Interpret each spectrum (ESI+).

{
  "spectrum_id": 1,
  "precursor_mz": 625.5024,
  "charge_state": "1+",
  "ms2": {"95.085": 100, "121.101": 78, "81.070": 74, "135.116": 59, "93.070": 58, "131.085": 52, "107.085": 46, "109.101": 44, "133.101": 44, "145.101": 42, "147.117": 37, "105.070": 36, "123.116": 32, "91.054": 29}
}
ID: Ion formula probably C37H69O7+. Observed at 9.1 min.
Assigned peaks: 81.070 C6H9+ | 91.054 C7H7+ | 93.070 C7H9+ | 95.085 C7H11+ | 105.070 C8H9+ | 107.085 C8H11+ | 109.101 C8H13+ | 123.116 C9H15+ | 131.085 C10H11+ | 135.116 C10H15+ | 147.117 C11H15+

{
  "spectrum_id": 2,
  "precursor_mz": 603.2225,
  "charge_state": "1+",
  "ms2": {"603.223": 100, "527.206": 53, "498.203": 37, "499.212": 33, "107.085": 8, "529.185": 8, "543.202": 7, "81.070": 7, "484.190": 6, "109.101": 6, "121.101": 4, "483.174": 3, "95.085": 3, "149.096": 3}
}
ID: Mass differences fit C2H4O2 to 543.202. Fragments with one fitting formula: 149.096 C10H13O+, 109.101 C8H13+, 107.085 C8H11+, 95.085 C7H11+, 81.070 C6H9+. Observed at 11.2 min.

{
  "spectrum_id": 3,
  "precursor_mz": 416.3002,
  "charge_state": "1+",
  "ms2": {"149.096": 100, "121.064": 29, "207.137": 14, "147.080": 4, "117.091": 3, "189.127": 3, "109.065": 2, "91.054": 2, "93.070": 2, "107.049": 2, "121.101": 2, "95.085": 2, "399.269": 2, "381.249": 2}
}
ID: Ion formula probably C22H42NO6+. Observed at 10.0 min.
Assigned peaks: 121.064 C8H9O+ | 149.096 C10H13O+ | 207.137 C13H19O2+

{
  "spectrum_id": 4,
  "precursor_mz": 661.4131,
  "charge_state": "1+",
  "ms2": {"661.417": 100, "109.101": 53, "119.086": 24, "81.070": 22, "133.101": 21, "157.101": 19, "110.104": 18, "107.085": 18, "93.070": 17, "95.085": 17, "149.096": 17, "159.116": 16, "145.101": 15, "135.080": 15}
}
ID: Likely formula C33H58N4O8 ([M+Na]+, ion C33H58N4NaO8+). Another ion of the same compound would help confirm this. Observed at 11.0 min.
Assigned peaks: 81.070 C6H9+ | 93.070 C7H9+ | 95.085 C7H11+ | 107.085 C8H11+ | 109.101 C8H13+ | 119.086 C9H11+ | 135.080 C9H11O+ | 149.096 C10H13O+ | 157.101 C12H13+ | 661.417 precursor

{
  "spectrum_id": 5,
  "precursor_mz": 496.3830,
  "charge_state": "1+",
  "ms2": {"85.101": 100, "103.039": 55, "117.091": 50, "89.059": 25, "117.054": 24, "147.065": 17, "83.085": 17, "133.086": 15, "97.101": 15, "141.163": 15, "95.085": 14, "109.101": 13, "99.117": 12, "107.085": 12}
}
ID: Likely formula C25H50O8 ([M+NH4]+, ion C25H54NO8+). This scan alone may not settle the call. Observed at 10.9 min.
Assigned peaks: 83.085 C6H11+ | 85.101 C6H13+ | 89.059 C4H9O2+ | 95.085 C7H11+ | 97.101 C7H13+ | 99.117 C7H15+ | 103.039 C4H7O3+ | 107.085 C8H11+ | 109.101 C8H13+ | 117.054 C5H9O3+ | 117.091 C6H13O2+ | 141.163 C10H21+ | 147.065 C6H11O4+

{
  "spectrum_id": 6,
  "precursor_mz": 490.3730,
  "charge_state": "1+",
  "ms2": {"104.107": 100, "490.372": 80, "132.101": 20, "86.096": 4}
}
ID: [M+H]+ of C26H51NO7; probably LDGCC 16:0, CCCCCCCCCCCCCCCC(=O)OCC(O)COC(OCC[N+](C)(C)C)C(=O)[O-] or a near isomer. Observed at 10.5 min.
Candidates for C26H51NO7 [M+H]+, with the chance of each: LDGCC 16:0, CCCCCCCCCCCCCCCC(=O)OCC(O)COC(OCC[N+](C)(C)C)C(=O)[O-] (84%) | something else (16%)
Assigned peaks: 104.107 C5H14NO+ | 132.101 C6H14NO2+ | 490.372 precursor

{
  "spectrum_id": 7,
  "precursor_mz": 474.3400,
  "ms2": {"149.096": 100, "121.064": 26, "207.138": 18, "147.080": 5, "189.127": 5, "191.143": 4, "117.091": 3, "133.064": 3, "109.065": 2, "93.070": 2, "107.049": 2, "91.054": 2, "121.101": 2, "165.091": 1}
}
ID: Candidate ion formulas, none certain: C29H48NO2S+ (score 0.11, explains 95%). Fragments with one fitting formula: 149.096 C10H13O+, 121.064 C8H9O+. Observed at 10.3 min.

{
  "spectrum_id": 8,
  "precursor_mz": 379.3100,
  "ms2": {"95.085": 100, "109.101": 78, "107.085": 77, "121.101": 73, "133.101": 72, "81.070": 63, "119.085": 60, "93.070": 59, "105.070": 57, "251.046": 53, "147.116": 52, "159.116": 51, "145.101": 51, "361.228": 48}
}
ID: Candidate ion formulas, none certain: C26H39N2+ (score 0.26, explains 78%). Fragments with one fitting formula: 147.116 C11H15+, 119.085 C9H11+, 109.101 C8H13+, 107.085 C8H11+, 105.070 C8H9+, 95.085 C7H11+, 93.070 C7H9+, 81.070 C6H9+. Observed at 9.8 min.

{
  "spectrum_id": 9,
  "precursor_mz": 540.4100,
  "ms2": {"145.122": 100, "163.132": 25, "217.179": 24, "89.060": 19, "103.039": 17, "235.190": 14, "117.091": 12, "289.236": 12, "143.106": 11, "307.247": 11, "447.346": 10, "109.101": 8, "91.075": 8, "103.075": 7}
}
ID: Likely formula C27H54O9 ([M+NH4]+, ion C27H58NO9+). Observed at 10.9 min.
Assigned peaks: 89.060 C4H9O2+ | 91.075 C4H11O2+ | 103.039 C4H7O3+ | 103.075 C5H11O2+ | 109.101 C8H13+ | 117.091 C6H13O2+ | 143.106 C8H15O2+ | 145.122 C8H17O2+ | 163.132 C8H19O3+ | 217.179 C12H25O3+ | 235.190 C12H27O4+ | 289.236 C16H33O4+ | 307.247 C16H35O5+

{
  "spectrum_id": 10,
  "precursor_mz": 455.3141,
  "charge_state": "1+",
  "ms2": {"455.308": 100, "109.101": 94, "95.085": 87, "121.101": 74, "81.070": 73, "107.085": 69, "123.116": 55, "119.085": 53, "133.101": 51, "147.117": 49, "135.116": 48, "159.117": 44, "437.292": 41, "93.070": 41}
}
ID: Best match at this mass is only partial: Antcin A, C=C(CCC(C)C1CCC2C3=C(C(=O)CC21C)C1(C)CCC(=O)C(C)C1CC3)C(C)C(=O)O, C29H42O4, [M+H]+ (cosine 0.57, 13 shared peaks). Candidate ion formulas, none certain: C29H43O4+ (score 0.48, explains 91%). Fragments with one fitting formula: 147.117 C11H15+, 135.116 C10H15+, 123.116 C9H15+, 119.085 C9H11+, 109.101 C8H13+, 107.085 C8H11+, 95.085 C7H11+, 93.070 C7H9+, 81.070 C6H9+. Observed at 11.1 min.

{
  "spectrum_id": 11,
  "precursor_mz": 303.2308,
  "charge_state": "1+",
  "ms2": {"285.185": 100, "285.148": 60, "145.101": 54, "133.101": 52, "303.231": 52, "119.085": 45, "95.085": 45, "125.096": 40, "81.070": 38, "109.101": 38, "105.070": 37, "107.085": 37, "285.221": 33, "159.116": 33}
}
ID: Ion formula C20H31O2+; adduct and structure open. Observed at 9.3 min.
Assigned peaks: 81.070 C6H9+ | 95.085 C7H11+ | 105.070 C8H9+ | 107.085 C8H11+ | 109.101 C8H13+ | 119.085 C9H11+ | 125.096 C8H13O+ | 285.221 C20H29O+ | 303.231 precursor

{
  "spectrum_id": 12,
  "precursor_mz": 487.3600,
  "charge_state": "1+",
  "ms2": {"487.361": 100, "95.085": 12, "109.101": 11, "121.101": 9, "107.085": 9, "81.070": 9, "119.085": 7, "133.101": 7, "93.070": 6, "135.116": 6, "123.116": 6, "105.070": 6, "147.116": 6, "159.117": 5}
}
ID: Ion formula probably C25H52NaO7+. Another ion of the same compound would help confirm this. Observed at 11.0 min.
Assigned peaks: 81.070 C6H9+ | 93.070 C7H9+ | 95.085 C7H11+ | 105.070 C8H9+ | 107.085 C8H11+ | 109.101 C8H13+ | 119.085 C9H11+ | 123.116 C9H15+ | 135.116 C10H15+ | 147.116 C11H15+ | 487.361 precursor

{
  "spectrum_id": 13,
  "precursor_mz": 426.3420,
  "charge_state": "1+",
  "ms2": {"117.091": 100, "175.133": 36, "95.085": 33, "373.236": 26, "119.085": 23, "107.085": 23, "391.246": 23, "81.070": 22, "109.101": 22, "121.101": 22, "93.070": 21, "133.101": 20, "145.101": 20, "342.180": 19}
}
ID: Fragments with one fitting formula: 119.085 C9H11+, 117.091 C6H13O2+, 109.101 C8H13+, 107.085 C8H11+, 95.085 C7H11+, 93.070 C7H9+, 81.070 C6H9+. Observed at 9.4 min.

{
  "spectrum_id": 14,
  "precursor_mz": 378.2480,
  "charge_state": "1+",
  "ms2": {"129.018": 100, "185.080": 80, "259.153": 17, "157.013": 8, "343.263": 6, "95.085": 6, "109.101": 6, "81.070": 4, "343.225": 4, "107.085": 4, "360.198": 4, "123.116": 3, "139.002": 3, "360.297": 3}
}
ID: [M+NH4]+ of C18H32O7, probably Tributyl citrate, CCCCOC(=O)CC(O)(CC(=O)OCCCC)C(=O)OCCCC. Observed at 10.5 min.
Candidates for C18H32O7 [M+NH4]+, with the chance of each: Tributyl citrate, CCCCOC(=O)CC(O)(CC(=O)OCCCC)C(=O)OCCCC (74%) | tris(2-methylpropyl) 2-hydroxypropane-1,2,3-tricarboxylate, CC(C)COC(=O)CC(O)(CC(=O)OCC(C)C)C(=O)OCC(C)C (4%) | something else (22%)
Assigned peaks: 81.070 C6H9+ | 95.085 C7H11+ | 109.101 C8H13+ | 129.018 C5H5O4+ | 157.013 C6H5O5+ | 185.080 C9H13O4+ | 259.153 C13H23O5+

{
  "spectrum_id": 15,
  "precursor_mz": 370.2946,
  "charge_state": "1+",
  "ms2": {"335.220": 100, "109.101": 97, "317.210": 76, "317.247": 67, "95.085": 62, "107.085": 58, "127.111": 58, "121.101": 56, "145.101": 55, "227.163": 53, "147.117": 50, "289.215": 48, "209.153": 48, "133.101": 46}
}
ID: Ion formula probably C21H40NO4+. Observed at 9.7 min.
Assigned peaks: 95.085 C7H11+ | 107.085 C8H11+ | 109.101 C8H13+ | 127.111 C8H15O+ | 147.117 C11H15+ | 209.153 C13H21O2+ | 227.163 C13H23O3+ | 289.215 C19H29O2+ | 317.247 C21H33O2+

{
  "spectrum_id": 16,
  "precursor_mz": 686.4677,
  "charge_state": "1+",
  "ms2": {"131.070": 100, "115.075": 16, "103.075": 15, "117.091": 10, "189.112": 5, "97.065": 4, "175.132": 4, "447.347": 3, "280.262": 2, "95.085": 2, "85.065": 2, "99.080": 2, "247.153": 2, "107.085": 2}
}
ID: Ion formula probably C33H68NO13+. Observed at 9.7 min.
Assigned peaks: 97.065 C6H9O+ | 103.075 C5H11O2+ | 115.075 C6H11O2+ | 117.091 C6H13O2+ | 131.070 C6H11O3+ | 189.112 C9H17O4+

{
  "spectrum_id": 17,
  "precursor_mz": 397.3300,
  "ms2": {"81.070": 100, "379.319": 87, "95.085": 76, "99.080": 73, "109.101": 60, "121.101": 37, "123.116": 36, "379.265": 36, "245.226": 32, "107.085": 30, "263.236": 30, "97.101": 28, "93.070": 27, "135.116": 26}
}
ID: Probably MG 21:2, C24H44O4, as [M+H]+. Observed at 10.6 min.
Assigned peaks: 81.070 C6H9+ | 93.070 C7H9+ | 95.085 C7H11+ | 97.101 C7H13+ | 99.080 C6H11O+ | 107.085 C8H11+ | 109.101 C8H13+ | 123.116 C9H15+ | 135.116 C10H15+ | 263.236 C18H31O+ | 379.319 C24H43O3+

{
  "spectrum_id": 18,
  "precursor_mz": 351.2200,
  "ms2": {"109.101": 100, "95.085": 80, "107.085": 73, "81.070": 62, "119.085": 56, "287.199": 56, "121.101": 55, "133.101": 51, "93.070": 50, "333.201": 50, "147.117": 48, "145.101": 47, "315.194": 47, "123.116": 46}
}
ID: Fragments with one fitting formula: 147.117 C11H15+, 123.116 C9H15+, 119.085 C9H11+, 109.101 C8H13+, 107.085 C8H11+, 95.085 C7H11+, 93.070 C7H9+, 81.070 C6H9+. Observed at 9.5 min.

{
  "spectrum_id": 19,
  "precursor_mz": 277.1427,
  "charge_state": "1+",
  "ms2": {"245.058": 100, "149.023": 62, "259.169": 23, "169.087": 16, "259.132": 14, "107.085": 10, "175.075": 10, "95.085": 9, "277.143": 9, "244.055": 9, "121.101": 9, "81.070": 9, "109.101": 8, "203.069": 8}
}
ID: Ion formula probably C16H21O4+. Observed at 9.2 min.

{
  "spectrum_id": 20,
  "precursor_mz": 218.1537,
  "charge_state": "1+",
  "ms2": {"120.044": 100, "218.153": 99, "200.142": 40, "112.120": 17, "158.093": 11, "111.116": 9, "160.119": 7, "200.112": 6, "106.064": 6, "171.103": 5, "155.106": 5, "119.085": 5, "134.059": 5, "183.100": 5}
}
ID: Likely formula C14H19NO ([M+H]+, ion C14H20NO+). Observed at 9.6 min.
Assigned peaks: 106.064 C7H8N+ | 111.116 C8H15+ | 119.085 C9H11+ | 120.044 C7H6NO+ | 134.059 C8H8NO+ | 200.142 C14H18N+ | 218.153 precursor

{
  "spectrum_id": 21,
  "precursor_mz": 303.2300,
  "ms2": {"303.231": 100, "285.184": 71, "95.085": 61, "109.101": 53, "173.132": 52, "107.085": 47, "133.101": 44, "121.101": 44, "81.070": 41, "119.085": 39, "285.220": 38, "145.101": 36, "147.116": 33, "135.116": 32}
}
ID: Ion formula probably C20H31O2+. This scan alone may not settle the call. Observed at 10.2 min.
Assigned peaks: 81.070 C6H9+ | 95.085 C7H11+ | 107.085 C8H11+ | 109.101 C8H13+ | 119.085 C9H11+ | 135.116 C10H15+ | 147.116 C11H15+ | 173.132 C13H17+ | 285.220 C20H29O+ | 303.231 precursor

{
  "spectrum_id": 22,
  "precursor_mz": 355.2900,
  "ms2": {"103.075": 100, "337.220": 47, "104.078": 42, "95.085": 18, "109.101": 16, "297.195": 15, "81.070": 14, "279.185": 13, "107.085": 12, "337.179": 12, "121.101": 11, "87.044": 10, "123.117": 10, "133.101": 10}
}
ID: Fragments with one fitting formula: 123.117 C9H15+, 109.101 C8H13+, 107.085 C8H11+, 103.075 C5H11O2+, 95.085 C7H11+, 87.044 C4H7O2+, 81.070 C6H9+. Observed at 9.8 min.

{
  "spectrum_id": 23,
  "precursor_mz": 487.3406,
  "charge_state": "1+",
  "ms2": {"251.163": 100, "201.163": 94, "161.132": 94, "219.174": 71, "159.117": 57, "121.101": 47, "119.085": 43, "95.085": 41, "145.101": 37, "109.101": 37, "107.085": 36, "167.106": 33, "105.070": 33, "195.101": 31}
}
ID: Likely formula C30H46O5 ([M+H]+, ion C30H47O5+). Observed at 10.9 min.
Assigned peaks: 95.085 C7H11+ | 105.070 C8H9+ | 107.085 C8H11+ | 109.101 C8H13+ | 119.085 C9H11+ | 161.132 C12H17+ | 167.106 C10H15O2+ | 195.101 C11H15O3+ | 201.163 C15H21+ | 219.174 C15H23O+ | 251.163 C15H23O3+

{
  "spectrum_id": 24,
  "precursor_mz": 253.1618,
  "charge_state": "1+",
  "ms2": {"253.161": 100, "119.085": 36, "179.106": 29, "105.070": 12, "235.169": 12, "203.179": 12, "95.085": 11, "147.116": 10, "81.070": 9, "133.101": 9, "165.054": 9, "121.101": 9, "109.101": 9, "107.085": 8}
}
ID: Ion formula probably C15H25OS+. Observed at 9.5 min.
Assigned peaks: 81.070 C6H9+ | 95.085 C7H11+ | 105.070 C8H9+ | 107.085 C8H11+ | 109.101 C8H13+ | 119.085 C9H11+ | 147.116 C11H15+ | 203.179 C15H23+ | 253.161 precursor

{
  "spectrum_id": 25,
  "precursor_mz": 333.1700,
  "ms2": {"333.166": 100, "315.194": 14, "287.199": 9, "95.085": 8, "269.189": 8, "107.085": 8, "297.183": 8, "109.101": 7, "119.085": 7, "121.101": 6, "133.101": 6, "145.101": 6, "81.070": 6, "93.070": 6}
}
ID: Fragments with one fitting formula: 119.085 C9H11+, 109.101 C8H13+, 107.085 C8H11+, 95.085 C7H11+, 93.070 C7H9+, 81.070 C6H9+. Observed at 9.2 min.

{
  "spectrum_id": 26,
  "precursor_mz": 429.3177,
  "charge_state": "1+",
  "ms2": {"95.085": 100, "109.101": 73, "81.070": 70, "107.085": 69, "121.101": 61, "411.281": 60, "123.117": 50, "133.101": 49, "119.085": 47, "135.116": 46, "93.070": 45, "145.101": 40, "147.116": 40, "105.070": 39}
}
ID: Candidate ion formulas, none certain: C22H46NaO6+ (score 0.12, explains 90%). Fragments with one fitting formula: 147.116 C11H15+, 135.116 C10H15+, 123.117 C9H15+, 119.085 C9H11+, 109.101 C8H13+, 107.085 C8H11+, 105.070 C8H9+, 95.085 C7H11+, 93.070 C7H9+, 81.070 C6H9+. Observed at 10.9 min.

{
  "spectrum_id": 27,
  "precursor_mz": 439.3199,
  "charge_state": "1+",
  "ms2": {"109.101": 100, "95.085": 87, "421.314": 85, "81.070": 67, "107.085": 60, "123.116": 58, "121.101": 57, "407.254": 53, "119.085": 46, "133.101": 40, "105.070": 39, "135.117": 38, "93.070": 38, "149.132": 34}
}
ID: Fragments with one fitting formula: 149.132 C11H17+, 135.117 C10H15+, 123.116 C9H15+, 119.085 C9H11+, 109.101 C8H13+, 107.085 C8H11+, 105.070 C8H9+, 95.085 C7H11+, 93.070 C7H9+, 81.070 C6H9+. Observed at 11.2 min.

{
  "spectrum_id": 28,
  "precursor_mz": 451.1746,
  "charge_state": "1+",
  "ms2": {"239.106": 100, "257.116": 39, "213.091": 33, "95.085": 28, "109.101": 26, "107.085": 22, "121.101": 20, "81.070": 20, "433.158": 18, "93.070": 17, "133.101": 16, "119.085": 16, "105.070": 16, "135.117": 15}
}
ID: Candidate ion formulas, none certain: C26H27O7+ (score 0.86, explains 95%). Assuming C26H27O7+: fragments: 257.116 C16H17O3+, 239.106 C16H15O2+, 213.091 C14H13O2+, 135.117 C10H15+, 119.085 C9H11+, 109.101 C8H13+, 107.085 C8H11+, 105.070 C8H9+, 95.085 C7H11+, 93.070 C7H9+, 81.070 C6H9+. Observed at 9.9 min.

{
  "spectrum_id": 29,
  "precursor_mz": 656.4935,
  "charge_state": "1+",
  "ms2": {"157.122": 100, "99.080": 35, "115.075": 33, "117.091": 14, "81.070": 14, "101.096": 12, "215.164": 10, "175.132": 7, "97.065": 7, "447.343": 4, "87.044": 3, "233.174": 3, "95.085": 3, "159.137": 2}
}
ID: Likely formula C33H66O11 ([M+NH4]+, ion C33H70NO11+). Observed at 10.5 min.
Candidates for C33H66O11 [M+NH4]+, with the chance of each: C=CCOCC(C)OCC(C)OCC(C)OCC(C)OCC(C)OCC(C)OCC(C)OCC(C)OCC(C)OCC(C)O (in silico) (15%) | C=CCOC(C)COC(C)COC(C)COC(C)COC(C)COC(C)COC(C)COC(C)COC(C)COC(C)CO (in silico) (5%) | something else (80%)
Assigned peaks: 81.070 C6H9+ | 97.065 C6H9O+ | 99.080 C6H11O+ | 101.096 C6H13O+ | 115.075 C6H11O2+ | 117.091 C6H13O2+ | 157.122 C9H17O2+ | 175.132 C9H19O3+ | 215.164 C12H23O3+
